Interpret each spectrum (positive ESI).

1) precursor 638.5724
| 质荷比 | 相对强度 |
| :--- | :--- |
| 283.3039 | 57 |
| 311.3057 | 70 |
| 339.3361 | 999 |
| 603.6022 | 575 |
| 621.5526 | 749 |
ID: Reads as inorganic or metal-containing ion. Confidence 0.80. It comes off at 1401 s.

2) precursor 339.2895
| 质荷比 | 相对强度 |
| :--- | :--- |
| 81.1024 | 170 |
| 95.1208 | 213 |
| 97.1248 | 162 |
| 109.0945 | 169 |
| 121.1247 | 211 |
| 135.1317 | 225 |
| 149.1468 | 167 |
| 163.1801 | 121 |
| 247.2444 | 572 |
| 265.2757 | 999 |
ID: Composition C21H39O3+; not identified further. A better scan would help confirm this. It comes off at 1401 s.

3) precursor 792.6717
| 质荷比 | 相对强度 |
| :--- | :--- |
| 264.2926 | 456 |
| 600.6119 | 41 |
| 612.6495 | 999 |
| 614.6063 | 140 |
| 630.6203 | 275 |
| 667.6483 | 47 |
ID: Composition C48H90NO7+; not identified further. A better scan would help confirm this. It comes off at 1408 s.

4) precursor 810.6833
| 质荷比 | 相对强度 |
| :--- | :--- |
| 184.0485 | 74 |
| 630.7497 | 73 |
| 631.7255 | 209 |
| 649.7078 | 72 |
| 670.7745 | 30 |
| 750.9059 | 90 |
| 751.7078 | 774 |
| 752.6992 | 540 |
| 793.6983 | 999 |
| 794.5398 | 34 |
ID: Ion formula probably C48H92NO8+. A better scan would help confirm this. Some main peaks are unassigned, so the spectrum may be mixed. It comes off at 1409 s.

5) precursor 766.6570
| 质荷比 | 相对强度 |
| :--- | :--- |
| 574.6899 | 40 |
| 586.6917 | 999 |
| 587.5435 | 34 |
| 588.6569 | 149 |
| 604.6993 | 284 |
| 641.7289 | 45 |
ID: Composition C46H88NO7+; not identified further. A better scan would help confirm this. It comes off at 1411 s.

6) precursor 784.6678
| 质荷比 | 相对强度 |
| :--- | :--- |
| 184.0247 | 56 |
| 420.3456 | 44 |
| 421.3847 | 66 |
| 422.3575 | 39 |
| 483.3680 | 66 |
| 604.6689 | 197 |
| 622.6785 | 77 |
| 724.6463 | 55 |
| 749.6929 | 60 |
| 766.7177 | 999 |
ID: Composition C46H90NO8+; not identified further. A better scan would help confirm this. Some main peaks are unassigned, so the spectrum may be mixed. It comes off at 1414 s.

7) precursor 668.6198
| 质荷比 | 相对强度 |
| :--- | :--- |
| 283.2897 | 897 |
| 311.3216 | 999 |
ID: Ion formula probably C41H82NO5+. A better scan would help confirm this. It comes off at 1417 s.

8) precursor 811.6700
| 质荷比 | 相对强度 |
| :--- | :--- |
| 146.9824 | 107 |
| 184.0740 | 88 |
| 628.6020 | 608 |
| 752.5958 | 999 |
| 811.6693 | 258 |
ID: Likely the lipid SM 40:0;O2 (C45H93N2O6P, [M+Na]+). Confidence 0.77. It comes off at 1419 s.
Peak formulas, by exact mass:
146.9824 C2H5NaO4P+
752.5958 C42H84NNaO6P+
811.6693 precursor

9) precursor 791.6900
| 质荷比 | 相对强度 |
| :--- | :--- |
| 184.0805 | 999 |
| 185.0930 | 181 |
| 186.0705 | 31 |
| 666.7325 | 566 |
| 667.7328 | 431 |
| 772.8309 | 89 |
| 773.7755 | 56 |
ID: Ion formula probably C45H94N2O6P+. What was isolated is the M+2 isotope of that ion. It comes off at 1419 s.

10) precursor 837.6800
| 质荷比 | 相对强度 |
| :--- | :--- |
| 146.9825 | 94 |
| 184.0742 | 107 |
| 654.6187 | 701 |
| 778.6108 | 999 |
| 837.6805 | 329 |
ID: Likely the lipid SM 42:1;O2 (C47H95N2O6P, [M+Na]+). Confidence 0.80. It comes off at 1419 s.
Peak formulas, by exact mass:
146.9825 C2H5NaO4P+
778.6108 C44H86NNaO6P+
837.6805 precursor

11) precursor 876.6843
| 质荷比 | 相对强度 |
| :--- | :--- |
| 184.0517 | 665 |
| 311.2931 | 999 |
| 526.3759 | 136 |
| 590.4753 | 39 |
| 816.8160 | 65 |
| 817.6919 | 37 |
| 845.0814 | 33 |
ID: Ion formula probably C52H95NO7P+. A better scan would help confirm this. It comes off at 1425 s.

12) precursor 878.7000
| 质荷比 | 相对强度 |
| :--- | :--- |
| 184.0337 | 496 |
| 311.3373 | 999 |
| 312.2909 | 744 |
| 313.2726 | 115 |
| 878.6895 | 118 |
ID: Ion formula probably C52H97NO7P+. A better scan would help confirm this. Some main peaks are unassigned, so the spectrum may be mixed. It comes off at 1429 s.

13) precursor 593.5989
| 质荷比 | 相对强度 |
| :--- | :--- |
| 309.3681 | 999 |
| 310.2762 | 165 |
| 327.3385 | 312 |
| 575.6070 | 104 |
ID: Ion formula probably C38H77N2O2+. Some main peaks are unassigned, so the spectrum may be mixed. It comes off at 1436 s.

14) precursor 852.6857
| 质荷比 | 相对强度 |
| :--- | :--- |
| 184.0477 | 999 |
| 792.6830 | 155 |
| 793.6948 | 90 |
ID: Ion formula probably C50H95NO7P+. A better scan would help confirm this. It comes off at 1436 s.

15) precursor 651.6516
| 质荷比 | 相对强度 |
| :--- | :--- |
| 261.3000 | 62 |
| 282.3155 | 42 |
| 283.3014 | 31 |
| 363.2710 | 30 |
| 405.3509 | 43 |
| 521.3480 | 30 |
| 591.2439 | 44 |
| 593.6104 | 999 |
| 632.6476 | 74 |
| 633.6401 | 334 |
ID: Reads as inorganic or metal-containing ion. A better scan would help confirm this. Confidence 0.78. It comes off at 1437 s.

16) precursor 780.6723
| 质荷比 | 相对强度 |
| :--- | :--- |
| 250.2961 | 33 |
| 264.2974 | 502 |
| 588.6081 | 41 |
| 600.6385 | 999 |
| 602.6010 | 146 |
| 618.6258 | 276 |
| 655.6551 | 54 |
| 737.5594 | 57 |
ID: Composition C47H90NO7+; not identified further. A better scan would help confirm this. It comes off at 1439 s.

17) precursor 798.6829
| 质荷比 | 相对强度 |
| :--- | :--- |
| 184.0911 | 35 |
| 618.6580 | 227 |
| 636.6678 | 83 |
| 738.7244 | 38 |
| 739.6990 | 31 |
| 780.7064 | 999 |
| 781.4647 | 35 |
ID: Composition C47H92NO8+; not identified further. A better scan would help confirm this. Some main peaks are unassigned, so the spectrum may be mixed. It comes off at 1440 s.

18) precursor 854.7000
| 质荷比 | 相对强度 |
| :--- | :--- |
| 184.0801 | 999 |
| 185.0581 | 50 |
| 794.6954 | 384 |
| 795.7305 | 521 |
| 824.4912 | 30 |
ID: Ion formula probably C50H97NO7P+. A better scan would help confirm this. It comes off at 1443 s.

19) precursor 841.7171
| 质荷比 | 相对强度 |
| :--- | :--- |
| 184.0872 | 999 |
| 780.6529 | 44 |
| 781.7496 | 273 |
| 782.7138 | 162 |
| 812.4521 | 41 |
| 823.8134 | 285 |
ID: Likely the lipid SM 44:2;O2 (C49H97N2O6P, [M+H]+). A better scan would help confirm this. Confidence 0.73. It comes off at 1448 s.
Peak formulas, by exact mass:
782.7138 C48H97NO4P+

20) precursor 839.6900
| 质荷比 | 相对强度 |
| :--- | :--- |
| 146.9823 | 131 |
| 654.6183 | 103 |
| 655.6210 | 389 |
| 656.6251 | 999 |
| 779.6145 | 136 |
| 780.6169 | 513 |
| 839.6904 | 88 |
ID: Likely the lipid SM 42:1;O2 (C47H95N2O6P, [M+Na]+). What was isolated is the M+2 isotope of that ion. Confidence 0.79. It comes off at 1454 s.

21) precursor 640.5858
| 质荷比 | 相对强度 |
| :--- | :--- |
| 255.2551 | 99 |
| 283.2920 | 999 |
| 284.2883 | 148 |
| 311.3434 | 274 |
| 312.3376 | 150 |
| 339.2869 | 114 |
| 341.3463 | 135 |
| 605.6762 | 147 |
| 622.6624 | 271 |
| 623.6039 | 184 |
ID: Ion formula probably C39H78NO5+. A better scan would help confirm this. Some main peaks are unassigned, so the spectrum may be mixed. It comes off at 1458 s.

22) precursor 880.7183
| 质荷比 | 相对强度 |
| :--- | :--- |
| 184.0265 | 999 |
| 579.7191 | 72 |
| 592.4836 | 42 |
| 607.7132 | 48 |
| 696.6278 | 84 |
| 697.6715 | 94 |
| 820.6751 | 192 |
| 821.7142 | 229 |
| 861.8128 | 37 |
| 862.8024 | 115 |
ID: Ion formula probably C52H99NO7P+. A better scan would help confirm this. It comes off at 1458 s.

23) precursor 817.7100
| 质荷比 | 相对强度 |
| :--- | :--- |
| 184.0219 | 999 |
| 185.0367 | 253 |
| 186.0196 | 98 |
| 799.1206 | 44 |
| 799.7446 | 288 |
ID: Ion formula probably C47H96N2O6P+. What was isolated is the M+2 isotope of that ion. It comes off at 1460 s.

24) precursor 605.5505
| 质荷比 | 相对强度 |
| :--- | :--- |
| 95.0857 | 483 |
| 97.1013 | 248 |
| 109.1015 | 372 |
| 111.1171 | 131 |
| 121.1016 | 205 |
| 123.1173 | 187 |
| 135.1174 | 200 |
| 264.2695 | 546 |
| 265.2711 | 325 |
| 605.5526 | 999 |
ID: Ion formula probably C39H73O4+. A better scan would help confirm this. Confidence 0.89. It comes off at 1460 s.
Peak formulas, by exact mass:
95.0857 C7H11+
97.1013 C7H13+
109.1015 C8H13+
111.1171 C8H15+
121.1016 C9H13+
123.1173 C9H15+
135.1174 C10H15+
605.5526 precursor

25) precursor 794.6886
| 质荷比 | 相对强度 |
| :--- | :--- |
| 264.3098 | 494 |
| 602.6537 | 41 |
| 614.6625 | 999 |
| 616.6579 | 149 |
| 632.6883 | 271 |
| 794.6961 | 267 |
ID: Likely the lipid HexCer 42:1;O2 (C48H93NO8, [M+H-H2O]+). Confidence 0.81. It comes off at 1466 s.
Peak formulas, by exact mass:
614.6625 C43H84N+
794.6961 precursor

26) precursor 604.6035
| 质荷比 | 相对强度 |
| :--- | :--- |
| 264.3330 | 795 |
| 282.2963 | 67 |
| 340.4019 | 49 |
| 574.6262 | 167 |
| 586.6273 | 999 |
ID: Ion formula probably C40H78NO2+. A better scan would help confirm this. Some main peaks are unassigned, so the spectrum may be mixed. It comes off at 1469 s.

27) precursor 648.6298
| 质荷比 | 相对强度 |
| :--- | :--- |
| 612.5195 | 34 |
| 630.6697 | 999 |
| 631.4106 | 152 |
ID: Composition C42H82NO3+; not identified further. A better scan would help confirm this. Some main peaks are unassigned, so the spectrum may be mixed. It comes off at 1470 s.

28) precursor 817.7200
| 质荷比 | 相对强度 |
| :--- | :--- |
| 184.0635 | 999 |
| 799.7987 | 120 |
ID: Ion formula probably C47H98N2O6P+. A better scan would help confirm this. It comes off at 1471 s.

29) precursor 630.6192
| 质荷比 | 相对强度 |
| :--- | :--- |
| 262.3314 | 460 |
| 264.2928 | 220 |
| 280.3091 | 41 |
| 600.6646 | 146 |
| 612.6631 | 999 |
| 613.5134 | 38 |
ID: Composition C42H80NO2+; not identified further. A better scan would help confirm this. Some main peaks are unassigned, so the spectrum may be mixed. It comes off at 1475 s.

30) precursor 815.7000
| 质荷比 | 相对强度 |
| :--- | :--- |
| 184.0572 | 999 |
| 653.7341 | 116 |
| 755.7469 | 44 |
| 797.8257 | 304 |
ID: Composition C47H96N2O6P+; not identified further. A better scan would help confirm this. Some main peaks are unassigned, so the spectrum may be mixed. It comes off at 1482 s.

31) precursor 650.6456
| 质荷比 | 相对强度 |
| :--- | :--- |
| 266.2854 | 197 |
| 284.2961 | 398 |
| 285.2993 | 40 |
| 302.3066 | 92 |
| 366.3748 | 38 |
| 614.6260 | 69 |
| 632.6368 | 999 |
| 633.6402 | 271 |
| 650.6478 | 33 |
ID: Tentatively the lipid Cer 42:1;O2 (C42H83NO3, [M+H]+). Confidence 0.66. It comes off at 1484 s.
Peak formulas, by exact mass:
266.2854 C18H36N+
284.2961 C18H38NO+
302.3066 C18H40NO2+
614.6260 C42H80NO+
632.6368 C42H82NO2+
650.6478 precursor

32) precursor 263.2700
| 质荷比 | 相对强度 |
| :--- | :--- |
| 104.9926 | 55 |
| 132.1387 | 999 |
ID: Ion formula probably C14H35N2O2+. Confidence 0.74. It comes off at 1487 s.
Peak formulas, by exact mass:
132.1387 C7H18NO+

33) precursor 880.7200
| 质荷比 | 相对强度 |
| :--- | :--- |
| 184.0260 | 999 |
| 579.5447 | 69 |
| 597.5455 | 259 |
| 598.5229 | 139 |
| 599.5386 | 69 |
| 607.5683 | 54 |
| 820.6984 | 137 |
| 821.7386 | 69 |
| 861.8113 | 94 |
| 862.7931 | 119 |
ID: Ion formula probably C52H99NO7P+. A better scan would help confirm this. It comes off at 1490 s.

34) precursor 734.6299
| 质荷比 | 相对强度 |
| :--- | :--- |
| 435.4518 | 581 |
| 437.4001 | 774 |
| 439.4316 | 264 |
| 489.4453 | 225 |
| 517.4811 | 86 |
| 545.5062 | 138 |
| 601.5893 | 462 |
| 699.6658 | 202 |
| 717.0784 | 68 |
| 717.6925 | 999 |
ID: Ion formula probably C45H84NO6+. A better scan would help confirm this. It comes off at 1491 s.

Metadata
Species: Homo sapiens
Mass spectrometer: LTQ Velos ETD
Preparation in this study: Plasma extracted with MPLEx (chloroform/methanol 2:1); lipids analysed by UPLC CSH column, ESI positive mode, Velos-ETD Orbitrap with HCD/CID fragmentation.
Method: LC-MS/MS lipidomics, positive mode
Material: blood plasma
Title: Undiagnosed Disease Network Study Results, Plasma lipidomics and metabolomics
